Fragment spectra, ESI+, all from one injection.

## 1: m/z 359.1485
69.0341 100 C4H5O+
105.0700 95 C8H9+
163.0276 46
273.1373 42
145.0168 26
111.1171 20 C8H15+
255.1254 20
106.0734 17
248.0799 15
57.0704 13 C4H9+
Interpretation: Best ion formula, uncertain: C20H23O6+. Elutes at 42.0 min.

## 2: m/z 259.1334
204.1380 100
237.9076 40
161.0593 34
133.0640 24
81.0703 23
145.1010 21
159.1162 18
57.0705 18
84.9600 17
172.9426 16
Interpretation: Small ions: 145.1010 C11H13+, 81.0703 C6H9+. Elutes at 42.0 min.

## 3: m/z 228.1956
109.1013 100 C8H13+
95.0858 90 C7H11+
57.0706 50 C4H9+
83.0859 48 C6H11+
81.0703 48 C6H9+
99.0808 47 C6H11O+
105.9427 47
67.0548 40 C5H7+
163.9400 40
116.1434 39 C7H18N+
Interpretation: C13H26NO2+; most likely C13H25NO2 as [M+H]+. No structure assigned. Elutes at 42.0 min.
Chance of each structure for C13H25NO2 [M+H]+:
- 0.18 1-(heptan-2-ylamino)cyclopentane-1-carboxylic acid, CCCCCC(C)NC1(C(=O)O)CCCC1
- 0.82 not listed

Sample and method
Source: Nelumbo nucifera
Mass spectrometer: Q Exactive
Study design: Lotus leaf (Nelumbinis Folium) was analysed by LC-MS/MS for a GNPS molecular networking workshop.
Sample: method: Q Exactive; material: leaf
Dataset: Workshop molecular network
